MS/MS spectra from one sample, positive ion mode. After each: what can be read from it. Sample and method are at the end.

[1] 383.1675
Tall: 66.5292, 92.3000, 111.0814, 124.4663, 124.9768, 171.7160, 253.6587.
Best ion formula, uncertain: C17H28NaO8+. This ion alone may not settle the call. Some main peaks are unassigned, so the spectrum may be mixed. The spectrum may be mixed. It comes off at 1687 s. Energy setting: 30.

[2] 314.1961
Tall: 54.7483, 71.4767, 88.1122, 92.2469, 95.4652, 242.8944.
Best ion formula, uncertain: C16H28NO5+. This ion alone may not settle the call. Some main peaks are unassigned, so the spectrum may be mixed. The spectrum may be mixed. It comes off at 1687 s. Energy setting: 30.

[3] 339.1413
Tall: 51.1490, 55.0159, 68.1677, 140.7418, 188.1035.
The ion is C15H24NaO7+. This ion alone may not settle the call. Some main peaks are unassigned, so the spectrum may be mixed. The spectrum may be mixed. It comes off at 1687 s. Energy setting: 30.

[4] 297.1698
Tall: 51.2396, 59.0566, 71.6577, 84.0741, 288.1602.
Best ion formula, uncertain: C16H25O5+. This ion alone may not settle the call. Some main peaks are unassigned, so the spectrum may be mixed. The spectrum may be mixed. It comes off at 1687 s. Energy setting: 30.

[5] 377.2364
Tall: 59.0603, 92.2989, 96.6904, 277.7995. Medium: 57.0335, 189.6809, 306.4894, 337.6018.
Best ion formula, uncertain: C18H34NO7+. The selected precursor is its M+1 isotope peak. The spectrum may be mixed. It comes off at 1688 s. Energy setting: 30.

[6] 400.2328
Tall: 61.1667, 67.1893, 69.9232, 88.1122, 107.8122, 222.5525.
The ion is C20H34NO7+. A better scan would help confirm this. Some main peaks are unassigned, so the spectrum may be mixed. The spectrum may be mixed. It comes off at 1688 s. Energy setting: 30.

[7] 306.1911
Tall: 97.0653 [C6H9O+], 113.0595 [C6H9O2+], 155.2011, 287.0141, 295.6829.
Best ion formula, uncertain: C14H28NO6+. It comes off at 1688 s. Energy setting: 30.

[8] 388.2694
Tall: 88.1118 [C5H14N+]. Medium: 74.0963 [C4H12N+], 82.7868, 82.8159, 108.1914, 186.5469, 343.7239.
Best ion formula, uncertain: C20H38NO6+. A better scan would help confirm this. The spectrum may be mixed. It comes off at 1688 s. Energy setting: 30.

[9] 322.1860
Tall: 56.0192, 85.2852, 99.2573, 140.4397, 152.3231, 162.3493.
Best ion formula, uncertain: C14H28NO7+. This ion alone may not settle the call. Some main peaks are unassigned, so the spectrum may be mixed. It comes off at 1688 s. Energy setting: 30.

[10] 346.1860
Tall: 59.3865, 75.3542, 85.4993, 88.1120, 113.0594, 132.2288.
Best ion formula, uncertain: C16H28NO7+. Some main peaks are unassigned, so the spectrum may be mixed. The spectrum may be mixed. It comes off at 1688 s. Energy setting: 30.

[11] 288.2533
Tall: 106.0858 [C4H12NO2+]. Medium: 113.0599 [C6H9O2+], 136.2114.
The ion is C16H34NO3+. A better scan would help confirm this. The spectrum may be mixed. It comes off at 1689 s. Energy setting: 30.
Possible structures for C16H33NO3 [M+H]+ (probability): Lauryl diethanolamide, CCCCCCCCCCCC(=O)N(CCO)CCO 0.29; other 0.71

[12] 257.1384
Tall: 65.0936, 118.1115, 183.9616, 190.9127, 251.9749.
Best ion formula, uncertain: C13H21O5+. This ion alone may not settle the call. Some main peaks are unassigned, so the spectrum may be mixed. It comes off at 1689 s. Energy setting: 30.

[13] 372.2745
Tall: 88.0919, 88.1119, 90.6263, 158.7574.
The ion is C20H38NO5+. A better scan would help confirm this. The spectrum may be mixed. It comes off at 1689 s. Energy setting: 30.

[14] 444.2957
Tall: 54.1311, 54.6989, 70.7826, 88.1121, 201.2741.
Best ion formula, uncertain: C23H42NO7+. A better scan would help confirm this. Some main peaks are unassigned, so the spectrum may be mixed. The spectrum may be mixed. It comes off at 1689 s. Energy setting: 30.

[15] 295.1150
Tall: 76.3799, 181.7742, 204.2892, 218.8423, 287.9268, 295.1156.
Best ion formula, uncertain: C13H20NaO6+. This ion alone may not settle the call. Some main peaks are unassigned, so the spectrum may be mixed. The spectrum may be mixed. It comes off at 1689 s. Energy setting: 30.

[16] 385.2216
Tall: 95.1255, 97.0649 [C6H9O+], 109.0646 [C7H9O+], 123.0416, 275.2360.
Best ion formula, uncertain: C20H33O7+. This ion alone may not settle the call. The spectrum may be mixed. It comes off at 1689 s. Energy setting: 30.

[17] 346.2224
Tall: 74.0964 [C4H12N+], 88.1119 [C5H14N+], 95.0853 [C7H11+], 97.0645 [C6H9O+], 99.0440 [C5H7O2+], 101.0595 [C5H9O2+], 111.0804 [C7H11O+], 113.0595 [C6H9O2+], 115.0751 [C6H11O2+], 123.0802 [C8H11O+], 169.0860 [C9H13O3+], 185.0812 [C9H13O4+]. Medium: 59.0603, 125.0959 [C8H13O+].
Best ion formula, uncertain: C17H32NO6+. A better scan would help confirm this. It comes off at 1689 s. Energy setting: 30.

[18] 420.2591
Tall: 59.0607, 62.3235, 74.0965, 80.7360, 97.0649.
Best ion formula, uncertain: C20H38NO8+. A better scan would help confirm this. Some main peaks are unassigned, so the spectrum may be mixed. It comes off at 1689 s. Energy setting: 30.

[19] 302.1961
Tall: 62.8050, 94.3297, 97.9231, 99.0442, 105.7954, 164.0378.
Best ion formula, uncertain: C15H28NO5+. Some main peaks are unassigned, so the spectrum may be mixed. It comes off at 1690 s. Energy setting: 30.

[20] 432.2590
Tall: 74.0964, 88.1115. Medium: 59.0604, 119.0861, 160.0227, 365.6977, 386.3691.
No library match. No confident formula. By mass alone: 88.1115 C5H14N+, 74.0964 C4H12N+, 59.0604 C2H7N2+. The spectrum may be mixed. It comes off at 1690 s. Energy setting: 30.

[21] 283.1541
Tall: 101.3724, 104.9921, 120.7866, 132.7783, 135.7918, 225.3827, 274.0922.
Best ion formula, uncertain: C15H23O5+. This ion alone may not settle the call. Some main peaks are unassigned, so the spectrum may be mixed. The spectrum may be mixed. It comes off at 1690 s. Energy setting: 30.

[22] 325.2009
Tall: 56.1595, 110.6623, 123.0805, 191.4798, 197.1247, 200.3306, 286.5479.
The ion is C18H29O5+. A better scan would help confirm this. Some main peaks are unassigned, so the spectrum may be mixed. The spectrum may be mixed. It comes off at 1690 s. Energy setting: 30.

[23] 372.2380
Tall: 88.1120 [C5H14N+]. Medium: 102.1274 [C6H16N+].
Best ion formula, uncertain: C19H34NO6+. A better scan would help confirm this. The spectrum may be mixed. It comes off at 1690 s. Energy setting: 30.

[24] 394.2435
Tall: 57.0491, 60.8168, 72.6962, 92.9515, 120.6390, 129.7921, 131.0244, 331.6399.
Best ion formula, uncertain: C18H36NO8+. A better scan would help confirm this. Some main peaks are unassigned, so the spectrum may be mixed. It comes off at 1690 s. Energy setting: 30.

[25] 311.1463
Tall: 61.9686, 111.0807 [C7H11O+], 123.0428, 123.0805 [C8H11O+].
Best ion formula, uncertain: C14H24NaO6+. This ion alone may not settle the call. The spectrum may be mixed. It comes off at 1690 s. Energy setting: 30.

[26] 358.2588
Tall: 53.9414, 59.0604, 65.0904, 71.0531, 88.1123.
Best ion formula, uncertain: C19H36NO5+. A better scan would help confirm this. Some main peaks are unassigned, so the spectrum may be mixed. The spectrum may be mixed. It comes off at 1690 s. Energy setting: 30.

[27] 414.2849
Tall: 59.0602, 88.1121 [C5H14N+], 102.1273 [C6H16N+], 169.0858 [C9H13O3+].
Best ion formula, uncertain: C22H40NO6+. This ion alone may not settle the call. The spectrum may be mixed. It comes off at 1690 s. Energy setting: 30.

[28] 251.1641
Tall: 123.0804 [C8H11O+], 137.6358.
The ion is C15H23O3+. A better scan would help confirm this. The spectrum may be mixed. It comes off at 1690 s. Energy setting: 30.

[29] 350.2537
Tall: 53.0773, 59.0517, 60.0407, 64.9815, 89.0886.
Best ion formula, uncertain: C17H36NO6+. A better scan would help confirm this. Some main peaks are unassigned, so the spectrum may be mixed. The spectrum may be mixed. It comes off at 1691 s. Energy setting: 30.

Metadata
Sample origin: Caenorhabditis elegans
Instrument: Thermo Orbitrap ID-X Tribrid
Study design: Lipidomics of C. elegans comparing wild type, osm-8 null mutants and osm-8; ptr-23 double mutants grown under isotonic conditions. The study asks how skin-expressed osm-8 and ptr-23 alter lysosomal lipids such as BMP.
Run details: method: positive mode lipidomics, C18; time: day 1 adult; medium: NGM plates with OP50, 51 mM NaCl; material: whole worms (day 1 adults); genotype: wild type
Project: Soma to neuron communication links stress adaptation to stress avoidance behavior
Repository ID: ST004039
